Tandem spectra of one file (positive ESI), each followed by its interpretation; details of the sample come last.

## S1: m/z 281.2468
msms = [(96.000, 46), (96.006, 49), (105.860, 46), (109.987, 127), (154.022, 41), (165.127, 58, "C11H17O+"), (194.845, 49), (196.789, 123), (196.891, 59), (245.226, 999, "C18H29+ (loss of 2 H2O)")]
Which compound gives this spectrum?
Best ion formula, uncertain: C18H33O2+. (p = 0.82). Retention time: 3.0 min.

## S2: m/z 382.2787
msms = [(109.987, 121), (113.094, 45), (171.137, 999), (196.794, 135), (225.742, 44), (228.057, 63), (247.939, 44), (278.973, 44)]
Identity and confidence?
Candidate ion formulas, none certain: C18H40NO7+ (score 0.40, explains 48%). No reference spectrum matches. Retention time: 3.3 min.

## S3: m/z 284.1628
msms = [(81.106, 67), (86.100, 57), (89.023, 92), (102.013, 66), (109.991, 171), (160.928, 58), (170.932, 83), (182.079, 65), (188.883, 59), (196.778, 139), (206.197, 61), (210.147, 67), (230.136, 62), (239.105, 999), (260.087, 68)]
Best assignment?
Mass differences fit C2H7N to 239.105. No formula scored well. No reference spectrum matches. Retention time: 8.0 min.

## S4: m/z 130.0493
msms = [(53.949, 51), (53.956, 50), (53.983, 51), (58.890, 44), (58.996, 56), (59.904, 47), (84.044, 999, "C4H6NO+ (loss of CH2O2)"), (92.952, 48), (102.054, 59, "C4H8NO2+ (loss of CO)"), (109.995, 147), (113.910, 55), (130.049, 989, "precursor")]
Identity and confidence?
C5H8NO3+; most likely C5H7NO3 as [M+H]+. No structure assigned. (p = 0.86). Retention time: 12.9 min.
Structure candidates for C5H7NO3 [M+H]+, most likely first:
1-Pyrroline-4-hydroxy-2-carboxylate, O=C(O)C1=NCC(O)C1, p=0.08
4-Oxoproline, O=C1CNC(C(=O)O)C1, p=0.05
Pyroglutamic acid, O=C1CCC(C(=O)O)N1, p=0.04
not listed, p=0.83

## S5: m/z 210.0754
msms = [(54.031, 56), (82.993, 56), (83.109, 57), (105.017, 75), (109.994, 158), (112.043, 65), (132.086, 49), (148.075, 431, "C9H10NO+ (loss of CH2O3)"), (150.055, 165, "C8H8NO2+ (loss of C2H4O2)"), (155.830, 52), (156.203, 47), (164.070, 456, "C9H10NO2+ (loss of CH2O2)"), (166.085, 572, "C9H12NO2+ (loss of CO2)"), (179.974, 56), (182.081, 999, "C9H12NO3+ (loss of CO)"), (196.774, 154)]
What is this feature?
C10H12NO4+; most likely C10H11NO4 as [M+H]+. No structure assigned. (p = 0.89). Retention time: 13.5 min.

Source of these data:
Sample origin: Schizosaccharomyces pombe
Mass spectrometer: LTQ Orbitrap Classic (Thermo Scientific)
Material: cell extract
Dataset: MetaboLights MTBLS316 - GNPS Specific biomarkers for stochastic division patterns and starvation-induced quiescence under limited glucose levels in fission yeast
Accession: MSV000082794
